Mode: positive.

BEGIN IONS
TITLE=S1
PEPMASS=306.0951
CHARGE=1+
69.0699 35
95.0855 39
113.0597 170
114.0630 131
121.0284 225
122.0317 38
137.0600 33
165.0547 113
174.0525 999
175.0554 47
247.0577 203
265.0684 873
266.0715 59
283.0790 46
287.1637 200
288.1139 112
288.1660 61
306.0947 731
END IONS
Tentative composition C13H17NNaO6+. This ion alone may not settle the call. Observed at 115 s.
Fragment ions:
m/z 113.0597 C6H9O2+
m/z 121.0284 C7H5O2+
m/z 165.0547 C9H9O3+
m/z 174.0525 C8H9NNaO2+
m/z 247.0577 C11H12NaO5+ (C2H5NO lost)
m/z 265.0684 C11H14NaO6+ (C2H3N lost)
m/z 306.0947 C13H17NNaO6+ precursor

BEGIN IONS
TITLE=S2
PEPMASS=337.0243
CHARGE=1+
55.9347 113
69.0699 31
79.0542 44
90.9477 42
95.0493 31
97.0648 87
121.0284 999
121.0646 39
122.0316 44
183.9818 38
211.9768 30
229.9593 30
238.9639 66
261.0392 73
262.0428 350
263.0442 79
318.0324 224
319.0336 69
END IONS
Reads as iron adduct ion (FeC13H15NO6+). This scan alone may not settle the call. Observed at 115 s.

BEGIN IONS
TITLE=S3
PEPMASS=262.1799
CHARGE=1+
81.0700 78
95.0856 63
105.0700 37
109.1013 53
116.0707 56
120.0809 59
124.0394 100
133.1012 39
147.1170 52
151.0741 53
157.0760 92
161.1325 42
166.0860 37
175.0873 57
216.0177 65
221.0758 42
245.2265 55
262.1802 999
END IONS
The ion is C16H24NO2+. This scan alone may not settle the call. Observed at 124 s.
Fragment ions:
m/z 81.0700 C6H9+
m/z 95.0856 C7H11+
m/z 105.0700 C8H9+
m/z 109.1013 C8H13+
m/z 116.0707 C5H10NO2+
m/z 120.0809 C8H10N+
m/z 124.0394 C6H6NO2+
m/z 133.1012 C10H13+
m/z 147.1170 C11H15+
m/z 161.1325 C12H17+
m/z 166.0860 C9H12NO2+ (C7H12 lost)
m/z 262.1802 C16H24NO2+ precursor

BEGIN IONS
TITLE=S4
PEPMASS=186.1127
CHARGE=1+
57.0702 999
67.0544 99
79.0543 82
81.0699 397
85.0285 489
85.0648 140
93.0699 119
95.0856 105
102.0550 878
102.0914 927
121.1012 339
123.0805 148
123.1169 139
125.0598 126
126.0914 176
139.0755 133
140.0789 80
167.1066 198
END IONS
Ion C9H16NO3+, likely [M+H]+ of C9H15NO3; structure open. Observed at 128 s.
Chance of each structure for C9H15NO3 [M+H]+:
CC(=O)CC(=O)NC(=O)CC(C)C (in silico), p=7%
2-methyl-N-(3-oxobutanoyl)butanamide, CCC(C)C(=O)NC(=O)CC(C)=O, p=6%
N-(3-oxobutanoyl)pentanamide, CCCCC(=O)NC(=O)CC(C)=O, p=4%
not listed, p=83%
Fragment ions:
m/z 57.0702 C4H9+
m/z 67.0544 C5H7+
m/z 79.0543 C6H7+
m/z 81.0699 C6H9+
m/z 85.0285 C4H5O2+
m/z 85.0648 C5H9O+
m/z 93.0699 C7H9+ (C2H7NO3 lost)
m/z 95.0856 C7H11+ (C2H5NO3 lost)
m/z 102.0550 C4H8NO2+ (C5H8O lost)
m/z 102.0914 C5H12NO+ (C4H4O2 lost)
m/z 123.0805 C8H11O+ (CH5NO2 lost)
m/z 125.0598 C7H9O2+ (C2H7NO lost)
m/z 126.0914 C7H12NO+ (C2H4O2 lost)
m/z 139.0755 C8H11O2+ (CH5NO lost)

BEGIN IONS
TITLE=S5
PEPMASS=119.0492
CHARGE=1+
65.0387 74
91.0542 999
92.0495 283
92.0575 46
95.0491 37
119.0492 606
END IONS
The ion is C8H7O+. Observed at 119 s.
Chance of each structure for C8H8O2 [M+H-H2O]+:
Phenylacetic acid, O=C(O)Cc1ccccc1, p=30%
not listed, p=70%
Fragment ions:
m/z 65.0387 C5H5+ (C3H2O lost)
m/z 91.0542 C7H7+ (CO lost)
m/z 119.0492 C8H7O+ precursor

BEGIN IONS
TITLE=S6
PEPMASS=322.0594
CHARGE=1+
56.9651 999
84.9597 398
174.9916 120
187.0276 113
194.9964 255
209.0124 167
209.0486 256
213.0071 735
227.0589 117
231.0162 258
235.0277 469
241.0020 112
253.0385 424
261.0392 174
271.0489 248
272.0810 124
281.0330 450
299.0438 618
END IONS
Reads as calcium adduct ion (CaC13H16NO6+). Observed at 113 s.

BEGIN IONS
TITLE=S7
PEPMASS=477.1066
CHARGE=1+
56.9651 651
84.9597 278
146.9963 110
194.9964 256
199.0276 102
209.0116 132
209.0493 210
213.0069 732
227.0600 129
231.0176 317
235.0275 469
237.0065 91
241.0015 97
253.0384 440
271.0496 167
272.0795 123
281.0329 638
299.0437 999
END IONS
Reads as metal adduct ion. Observed at 125 s.

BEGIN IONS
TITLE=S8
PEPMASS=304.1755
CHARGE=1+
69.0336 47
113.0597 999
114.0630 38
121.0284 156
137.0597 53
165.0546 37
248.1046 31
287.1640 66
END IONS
Ion C14H26NO6+, likely [M+NH4]+ of C14H22O6; structure open. Likely class: Carboxylic acids and derivatives. Observed at 116 s.
Chance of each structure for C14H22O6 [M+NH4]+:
C=C(C)C(=O)OCCOCCOCCOC(=O)C(=C)C, p=61%
not listed, p=39%
Fragment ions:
m/z 69.0336 C4H5O+
m/z 113.0597 C6H9O2+
m/z 121.0284 C7H5O2+
m/z 137.0597 C8H9O2+

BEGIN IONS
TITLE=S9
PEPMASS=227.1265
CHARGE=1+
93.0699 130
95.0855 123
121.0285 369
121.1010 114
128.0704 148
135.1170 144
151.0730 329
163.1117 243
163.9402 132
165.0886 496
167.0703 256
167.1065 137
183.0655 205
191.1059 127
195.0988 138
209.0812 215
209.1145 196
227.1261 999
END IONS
Neutral losses: 2 H2O to 191.1059, C2H4O2 to 167.1065, CH2O2 + H2O to 163.1117, C5H8O4 to 95.0855. By mass alone: 163.1117 C11H15O+, 135.1170 C10H15+, 121.1010 C9H13+, 95.0855 C7H11+, 93.0699 C7H9+. Formula: undetermined. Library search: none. Observed at 117 s.

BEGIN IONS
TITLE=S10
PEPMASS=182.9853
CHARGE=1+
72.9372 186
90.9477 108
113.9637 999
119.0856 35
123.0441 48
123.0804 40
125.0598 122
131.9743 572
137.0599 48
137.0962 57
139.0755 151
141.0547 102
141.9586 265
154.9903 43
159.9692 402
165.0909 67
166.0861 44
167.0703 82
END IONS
Reads as inorganic or metal-containing ion. Observed at 118 s.

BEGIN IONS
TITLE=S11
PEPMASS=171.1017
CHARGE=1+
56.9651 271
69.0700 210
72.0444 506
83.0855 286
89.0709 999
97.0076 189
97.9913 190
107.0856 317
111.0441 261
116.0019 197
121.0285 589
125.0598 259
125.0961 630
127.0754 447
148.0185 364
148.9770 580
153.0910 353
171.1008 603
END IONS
Ion C9H15O3+, likely [M+H]+ of C9H14O3; structure open. Observed at 122 s.
Fragment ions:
m/z 69.0700 C5H9+
m/z 83.0855 C6H11+ (C3H4O3 lost)
m/z 107.0856 C8H11+ (CH2O2 + H2O lost)
m/z 111.0441 C6H7O2+ (C3H8O lost)
m/z 125.0598 C7H9O2+ (C2H6O lost)
m/z 125.0961 C8H13O+ (CH2O2 lost)
m/z 127.0754 C7H11O2+ (C2H4O lost)
m/z 153.0910 C9H13O2+ (H2O lost)
m/z 171.1008 C9H15O3+ precursor

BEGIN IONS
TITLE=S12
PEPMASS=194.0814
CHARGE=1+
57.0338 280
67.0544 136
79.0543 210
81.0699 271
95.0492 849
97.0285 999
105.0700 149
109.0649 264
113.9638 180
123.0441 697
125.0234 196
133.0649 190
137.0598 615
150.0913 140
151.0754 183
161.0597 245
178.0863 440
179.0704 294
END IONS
Tentative composition C10H12NO3+. This scan alone may not settle the call. Observed at 128 s.
Fragment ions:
m/z 57.0338 C3H5O+
m/z 67.0544 C5H7+
m/z 79.0543 C6H7+
m/z 81.0699 C6H9+
m/z 95.0492 C6H7O+ (C4H5NO2 lost)
m/z 97.0285 C5H5O2+ (C5H7NO lost)
m/z 105.0700 C8H9+ (C2H3NO3 lost)
m/z 109.0649 C7H9O+ (C3H3NO2 lost)
m/z 123.0441 C7H7O2+ (C3H5NO lost)
m/z 125.0234 C6H5O3+ (C4H7N lost)
m/z 133.0649 C9H9O+ (CH3NO2 lost)
m/z 137.0598 C8H9O2+ (C2H3NO lost)
m/z 150.0913 C9H12NO+ (CO2 lost)
m/z 151.0754 C9H11O2+ (HNCO lost)

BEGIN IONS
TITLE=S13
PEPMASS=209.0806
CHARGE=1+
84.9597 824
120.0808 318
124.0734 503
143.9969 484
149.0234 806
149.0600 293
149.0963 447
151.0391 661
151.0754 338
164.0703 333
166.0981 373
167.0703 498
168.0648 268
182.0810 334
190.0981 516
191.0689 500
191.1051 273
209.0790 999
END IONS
Neutral losses: C2H2O to 167.0703, C2H4O2 to 149.0600. By mass alone: 149.0963 C10H13O+. Formula: undetermined. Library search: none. Observed at 129 s.

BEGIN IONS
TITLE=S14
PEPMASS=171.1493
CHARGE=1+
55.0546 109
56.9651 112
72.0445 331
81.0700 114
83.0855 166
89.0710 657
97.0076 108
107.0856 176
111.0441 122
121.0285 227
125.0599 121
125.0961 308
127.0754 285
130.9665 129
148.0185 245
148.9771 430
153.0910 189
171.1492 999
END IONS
Tentative composition C9H19N2O+. Observed at 120 s.
Fragment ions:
m/z 55.0546 C4H7+
m/z 72.0445 C3H6NO+ (C6H13N lost)
m/z 81.0700 C6H9+ (C3H10N2O lost)
m/z 83.0855 C6H11+ (C3H8N2O lost)
m/z 89.0710 C3H9N2O+ (C6H10 lost)
m/z 107.0856 C8H11+ (CH8N2O lost)
m/z 125.0961 C8H13O+ (CH6N2 lost)
m/z 171.1492 C9H19N2O+ precursor

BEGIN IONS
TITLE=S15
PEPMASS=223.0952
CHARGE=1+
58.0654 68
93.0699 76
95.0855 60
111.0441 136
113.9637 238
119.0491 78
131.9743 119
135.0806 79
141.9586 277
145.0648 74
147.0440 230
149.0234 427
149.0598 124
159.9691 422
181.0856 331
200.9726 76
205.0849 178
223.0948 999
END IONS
Neutral losses: H2O to 205.0849, C2H2O to 181.0856. By mass alone: 135.0806 C9H11O+, 111.0441 C6H7O2+, 95.0855 C7H11+, 93.0699 C7H9+, 58.0654 C3H8N+. Formula: undetermined. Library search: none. Observed at 120 s.

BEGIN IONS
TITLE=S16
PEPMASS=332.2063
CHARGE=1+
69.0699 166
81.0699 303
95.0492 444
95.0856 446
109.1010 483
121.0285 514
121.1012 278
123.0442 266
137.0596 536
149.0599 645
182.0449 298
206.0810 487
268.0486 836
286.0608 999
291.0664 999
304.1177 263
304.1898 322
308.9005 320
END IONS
Tentative composition C16H30NO6+. This scan alone may not settle the call. Observed at 120 s.
Fragment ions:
m/z 69.0699 C5H9+
m/z 81.0699 C6H9+
m/z 95.0492 C6H7O+
m/z 95.0856 C7H11+
m/z 109.1010 C8H13+
m/z 121.0285 C7H5O2+
m/z 121.1012 C9H13+
m/z 123.0442 C7H7O2+
m/z 137.0596 C8H9O2+
m/z 149.0599 C9H9O2+
m/z 182.0449 C8H8NO4+

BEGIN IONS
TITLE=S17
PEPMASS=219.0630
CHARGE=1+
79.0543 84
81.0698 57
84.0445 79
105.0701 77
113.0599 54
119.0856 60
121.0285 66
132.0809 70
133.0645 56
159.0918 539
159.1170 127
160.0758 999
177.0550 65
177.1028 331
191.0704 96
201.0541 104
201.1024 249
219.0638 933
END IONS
Tentative composition C10H12NaO4+. Much of the strong signal is not assigned to this ion. Observed at 126 s.

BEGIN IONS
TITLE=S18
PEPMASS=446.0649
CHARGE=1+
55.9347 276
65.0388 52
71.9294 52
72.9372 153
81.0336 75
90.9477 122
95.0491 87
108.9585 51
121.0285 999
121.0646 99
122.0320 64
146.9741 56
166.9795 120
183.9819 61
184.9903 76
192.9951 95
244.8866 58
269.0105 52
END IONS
By mass alone: 121.0646 C8H9O+, 95.0491 C6H7O+, 81.0336 C5H5O+, 65.0388 C5H5+. Ranked ion formulas (unconfirmed): C19H16N3O8S+ (score 0.38, explains 73%). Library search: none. Observed at 121 s.

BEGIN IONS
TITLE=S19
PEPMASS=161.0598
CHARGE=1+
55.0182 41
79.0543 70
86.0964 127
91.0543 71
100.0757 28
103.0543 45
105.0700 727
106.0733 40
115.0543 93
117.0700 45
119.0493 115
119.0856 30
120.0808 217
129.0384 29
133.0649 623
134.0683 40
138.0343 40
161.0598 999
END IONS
Neutral losses: CO to 133.0649, C2H2O to 119.0493, CH2O2 to 115.0543. By mass alone: 117.0700 C9H9+, 115.0543 C9H7+, 105.0700 C8H9+, 103.0543 C8H7+, 91.0543 C7H7+, 86.0964 C5H12N+, 79.0543 C6H7+, 55.0182 C3H3O+. Commonly read as 86.0964 (leucine or isoleucine immonium), though other structures fit. Formula: undetermined. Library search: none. Observed at 125 s.

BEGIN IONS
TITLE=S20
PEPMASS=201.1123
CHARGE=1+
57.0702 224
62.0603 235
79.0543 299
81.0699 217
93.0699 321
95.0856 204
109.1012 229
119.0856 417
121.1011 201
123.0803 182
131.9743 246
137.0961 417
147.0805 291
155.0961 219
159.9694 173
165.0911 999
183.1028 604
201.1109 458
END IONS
Ion C10H17O4+, likely [M+H]+ of C10H16O4; structure open. Observed at 113 s.
Fragment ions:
m/z 57.0702 C4H9+
m/z 79.0543 C6H7+
m/z 81.0699 C6H9+
m/z 93.0699 C7H9+
m/z 95.0856 C7H11+
m/z 109.1012 C8H13+ (C2H4O4 lost)
m/z 119.0856 C9H11+ (CH6O4 lost)
m/z 121.1011 C9H13+ (CH4O4 lost)
m/z 123.0803 C8H11O+ (C2H6O3 lost)
m/z 137.0961 C9H13O+ (CH2O2 + H2O lost)
m/z 147.0805 C10H11O+ (3 H2O lost)
m/z 165.0911 C10H13O2+ (2 H2O lost)
m/z 201.1109 C10H17O4+ precursor

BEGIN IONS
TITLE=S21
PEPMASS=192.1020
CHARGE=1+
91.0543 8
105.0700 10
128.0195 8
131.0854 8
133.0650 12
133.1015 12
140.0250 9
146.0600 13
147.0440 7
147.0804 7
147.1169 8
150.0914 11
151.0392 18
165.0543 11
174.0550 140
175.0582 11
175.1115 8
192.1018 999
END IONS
The ion is C11H14NO2+. This scan alone may not settle the call. Observed at 129 s.

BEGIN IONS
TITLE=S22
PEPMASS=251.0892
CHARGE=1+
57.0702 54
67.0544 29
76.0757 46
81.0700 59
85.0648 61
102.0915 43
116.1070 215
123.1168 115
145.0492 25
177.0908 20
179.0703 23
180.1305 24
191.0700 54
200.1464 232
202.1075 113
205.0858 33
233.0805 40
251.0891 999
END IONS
The ion is C11H16NaO5+. This scan alone may not settle the call. Observed at 130 s.

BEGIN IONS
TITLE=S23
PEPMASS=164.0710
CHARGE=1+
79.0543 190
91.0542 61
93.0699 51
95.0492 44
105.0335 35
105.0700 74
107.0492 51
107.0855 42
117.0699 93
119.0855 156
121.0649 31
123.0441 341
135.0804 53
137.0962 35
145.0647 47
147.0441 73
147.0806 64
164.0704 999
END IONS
Tentative composition C9H10NO2+. Observed at 130 s.
Fragment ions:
m/z 79.0543 C6H7+ (C3H3NO2 lost)
m/z 91.0542 C7H7+ (C2H3NO2 lost)
m/z 93.0699 C7H9+ (C2HNO2 lost)
m/z 95.0492 C6H7O+ (C3H3NO lost)
m/z 105.0335 C7H5O+ (C2H5NO lost)
m/z 105.0700 C8H9+ (CHNO2 lost)
m/z 107.0492 C7H7O+ (C2H3NO lost)
m/z 121.0649 C8H9O+ (HNCO lost)
m/z 123.0441 C7H7O2+ (C2H3N lost)
m/z 147.0441 C9H7O2+ (NH3 lost)
m/z 164.0704 C9H10NO2+ precursor

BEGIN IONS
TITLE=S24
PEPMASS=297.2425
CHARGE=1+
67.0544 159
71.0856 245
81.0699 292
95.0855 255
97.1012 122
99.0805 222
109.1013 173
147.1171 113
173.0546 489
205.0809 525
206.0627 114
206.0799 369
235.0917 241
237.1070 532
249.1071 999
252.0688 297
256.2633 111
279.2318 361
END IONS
The ion is C18H33O3+. Much of the strong signal is not assigned to this ion. Observed at 125 s.

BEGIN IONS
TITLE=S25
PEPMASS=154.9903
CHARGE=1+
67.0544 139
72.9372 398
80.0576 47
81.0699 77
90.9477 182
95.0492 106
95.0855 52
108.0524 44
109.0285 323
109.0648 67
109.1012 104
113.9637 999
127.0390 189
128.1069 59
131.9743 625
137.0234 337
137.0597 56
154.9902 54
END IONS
Reads as iron adduct ion (FeC4H7N2O+). Observed at 117 s.

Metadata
Organism: Alternaria
Mass spectrometer: Q Exactive
Study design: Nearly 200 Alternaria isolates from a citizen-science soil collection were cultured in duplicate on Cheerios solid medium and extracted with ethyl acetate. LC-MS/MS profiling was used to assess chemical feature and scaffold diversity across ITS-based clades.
Time: 3 weeks
Method: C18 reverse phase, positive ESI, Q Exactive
Material: fungal culture extract
Extract: ethyl acetate
Study: Chemical and Genetic Fungal Diversity
